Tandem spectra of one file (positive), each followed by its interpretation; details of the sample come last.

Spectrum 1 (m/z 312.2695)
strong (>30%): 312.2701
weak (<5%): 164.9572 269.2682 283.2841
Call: Best ion formula, uncertain: C22H34N+. Possibly formed in the source. RT = 12.4 min

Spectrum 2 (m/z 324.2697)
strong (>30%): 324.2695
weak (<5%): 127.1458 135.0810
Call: Best ion formula, uncertain: C23H34N+. This scan alone may not settle the call. RT = 13.0 min

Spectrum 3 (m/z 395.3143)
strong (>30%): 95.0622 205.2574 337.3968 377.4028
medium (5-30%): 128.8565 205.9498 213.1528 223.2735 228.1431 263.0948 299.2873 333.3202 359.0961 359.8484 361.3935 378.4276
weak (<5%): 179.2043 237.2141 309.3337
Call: Composition C22H44NaO4+; not identified further. Another ion of the same compound would help confirm this. Some main peaks are unassigned, so the spectrum may be mixed. RT = 12.9 min

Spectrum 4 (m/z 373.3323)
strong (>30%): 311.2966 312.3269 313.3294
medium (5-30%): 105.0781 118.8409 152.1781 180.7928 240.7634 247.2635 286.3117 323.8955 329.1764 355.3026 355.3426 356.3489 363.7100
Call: Composition C22H45O4+; not identified further. This scan alone may not settle the call. RT = 12.9 min

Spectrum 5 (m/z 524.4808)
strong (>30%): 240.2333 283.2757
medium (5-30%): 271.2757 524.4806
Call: Ranked ion formulas (unconfirmed): C31H62N3O3+ 0.36. RT = 12.2 min

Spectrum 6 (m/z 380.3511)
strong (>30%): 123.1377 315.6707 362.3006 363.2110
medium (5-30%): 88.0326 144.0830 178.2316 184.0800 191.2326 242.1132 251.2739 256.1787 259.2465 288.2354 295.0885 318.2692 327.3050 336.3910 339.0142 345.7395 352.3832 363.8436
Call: Composition C22H47NNaO2+; not identified further. Another ion of the same compound would help confirm this. Some main peaks are unassigned, so the spectrum may be mixed. RT = 12.4 min

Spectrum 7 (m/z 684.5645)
strong (>30%): 133.0864
medium (5-30%): 91.9039 97.1018 [C7H13+] 111.1173 [C8H15+] 117.0916 [C6H13O2+] 131.0705 [C6H11O3+] 177.1129 184.0746 213.0376 264.2877 270.9471 296.9811 323.9705 329.7417 341.0166 355.0736 359.0304 434.0349 567.9565 594.4948 [C32H68NO8+]
weak (<5%): 317.6875 524.2228
Call: [M+NH4]+ of C36H74O10; a weak lead is CCCCCCCCCCCCCCCCCCOCCOCCOCCOCCOCCOCCOCCOCCOCCO or something close to it. Class: Organooxygen compounds. RT = 12.6 min.
Candidates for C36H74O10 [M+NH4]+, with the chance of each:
  CCCCCCCCCCCCCCCCCCOCCOCCOCCOCCOCCOCCOCCOCCOCCO 59%
  not listed 41%

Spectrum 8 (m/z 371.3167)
strong (>30%): 101.0601 [C5H9O2+] 111.0445 [C6H7O2+] 129.0552 [C6H9O3+] 147.0656 [C6H11O4+]
weak (<5%): 91.1160 97.8713 118.0723 151.9195 223.9158 289.9887 323.7616 354.7932
Call: [M+H]+ of C22H42O4, probably Di(2-ethylhexyl) adipate, CCCCC(CC)COC(=O)CCCCC(=O)OCC(CC)CCCC. Class: Fatty Acyls. RT = 12.1 min.
Candidates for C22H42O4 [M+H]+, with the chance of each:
  Di(2-ethylhexyl) adipate, CCCCC(CC)COC(=O)CCCCC(=O)OCC(CC)CCCC 75%
  Dioctyl adipate, CCCCCCCCOC(=O)CCCCC(=O)OCCCCCCCC 7%
  not listed 18%

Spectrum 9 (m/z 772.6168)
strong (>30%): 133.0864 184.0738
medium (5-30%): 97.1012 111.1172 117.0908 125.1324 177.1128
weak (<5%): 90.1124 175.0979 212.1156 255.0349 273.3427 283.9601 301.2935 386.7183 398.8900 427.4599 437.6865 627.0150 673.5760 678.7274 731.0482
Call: Small ions: 133.0864 C6H13O3+, 111.1172 C8H15+, 97.1012 C7H13+. RT = 12.1 min

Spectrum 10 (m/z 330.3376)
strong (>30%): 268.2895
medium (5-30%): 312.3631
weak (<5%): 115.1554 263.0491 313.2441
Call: Likely formula C20H40O2 ([M+NH4]+, ion C20H44NO2+). Some main peaks are unassigned, so the spectrum may be mixed. RT = 12.8 min

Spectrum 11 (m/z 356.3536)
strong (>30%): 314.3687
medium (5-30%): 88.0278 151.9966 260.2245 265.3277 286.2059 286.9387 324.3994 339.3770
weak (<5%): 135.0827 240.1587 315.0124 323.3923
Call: Best ion formula, uncertain: C22H46NO2+. Some main peaks are unassigned, so the spectrum may be mixed. RT = 12.7 min

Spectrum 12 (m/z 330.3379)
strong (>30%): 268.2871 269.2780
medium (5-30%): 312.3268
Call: Best ion formula, uncertain: C20H44NO2+. This scan alone may not settle the call. Some main peaks are unassigned, so the spectrum may be mixed. RT = 12.7 min

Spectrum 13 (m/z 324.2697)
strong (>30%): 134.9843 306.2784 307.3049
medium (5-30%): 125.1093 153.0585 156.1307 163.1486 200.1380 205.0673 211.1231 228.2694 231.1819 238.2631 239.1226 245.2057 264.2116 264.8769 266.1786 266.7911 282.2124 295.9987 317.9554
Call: Best ion formula, uncertain: C23H34N+. This scan alone may not settle the call. Some main peaks are unassigned, so the spectrum may be mixed. RT = 13.0 min

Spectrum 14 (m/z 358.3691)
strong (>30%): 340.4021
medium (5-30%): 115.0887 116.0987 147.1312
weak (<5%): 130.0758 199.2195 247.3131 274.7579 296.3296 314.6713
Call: Best ion formula, uncertain: C22H48NO2+. RT = 12.6 min

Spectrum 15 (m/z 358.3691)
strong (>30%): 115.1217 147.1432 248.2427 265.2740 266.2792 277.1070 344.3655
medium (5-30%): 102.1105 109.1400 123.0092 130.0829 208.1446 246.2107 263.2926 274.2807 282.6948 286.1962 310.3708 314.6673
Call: Best ion formula, uncertain: C22H48NO2+. Some main peaks are unassigned, so the spectrum may be mixed. RT = 12.9 min

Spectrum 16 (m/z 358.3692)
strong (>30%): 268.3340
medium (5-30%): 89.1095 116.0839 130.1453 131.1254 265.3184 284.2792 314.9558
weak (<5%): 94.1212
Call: Best ion formula, uncertain: C22H48NO2+. RT = 12.2 min

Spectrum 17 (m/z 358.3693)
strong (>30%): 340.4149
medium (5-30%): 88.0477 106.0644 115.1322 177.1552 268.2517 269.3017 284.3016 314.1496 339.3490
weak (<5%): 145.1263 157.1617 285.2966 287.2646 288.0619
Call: Best ion formula, uncertain: C22H48NO2+. Some main peaks are unassigned, so the spectrum may be mixed. RT = 12.7 min

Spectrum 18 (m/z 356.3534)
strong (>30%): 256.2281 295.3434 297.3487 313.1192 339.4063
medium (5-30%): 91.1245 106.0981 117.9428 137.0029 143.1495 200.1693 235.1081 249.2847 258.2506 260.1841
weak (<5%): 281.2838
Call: Composition C22H46NO2+; not identified further. Some main peaks are unassigned, so the spectrum may be mixed. RT = 12.4 min

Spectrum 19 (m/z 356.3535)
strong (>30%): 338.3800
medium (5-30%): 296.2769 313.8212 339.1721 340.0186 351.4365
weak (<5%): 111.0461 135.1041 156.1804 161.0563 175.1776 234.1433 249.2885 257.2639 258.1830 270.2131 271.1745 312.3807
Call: Best ion formula, uncertain: C22H46NO2+. Some main peaks are unassigned, so the spectrum may be mixed. RT = 12.5 min

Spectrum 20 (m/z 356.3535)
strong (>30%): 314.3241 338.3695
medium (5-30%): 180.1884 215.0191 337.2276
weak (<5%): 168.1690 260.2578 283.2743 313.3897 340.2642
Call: Composition C22H46NO2+; not identified further. Some main peaks are unassigned, so the spectrum may be mixed. RT = 12.9 min

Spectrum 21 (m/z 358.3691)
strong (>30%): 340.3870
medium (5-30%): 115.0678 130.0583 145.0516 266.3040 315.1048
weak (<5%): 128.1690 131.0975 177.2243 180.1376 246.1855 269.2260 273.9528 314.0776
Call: Best ion formula, uncertain: C22H48NO2+. Some main peaks are unassigned, so the spectrum may be mixed. RT = 12.1 min

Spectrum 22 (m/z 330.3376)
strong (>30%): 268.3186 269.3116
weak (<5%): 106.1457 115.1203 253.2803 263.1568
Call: Best ion formula, uncertain: C20H44NO2+. RT = 12.5 min

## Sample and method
Organism: Homo sapiens
Mass spectrometer: LTQ Orbitrap Velos
Study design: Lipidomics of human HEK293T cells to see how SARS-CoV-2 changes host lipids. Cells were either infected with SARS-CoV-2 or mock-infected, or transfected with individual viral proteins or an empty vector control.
Material: cells
Time: 48 h
Strain: HEK293T
Treatment: GFP plasmid
Study: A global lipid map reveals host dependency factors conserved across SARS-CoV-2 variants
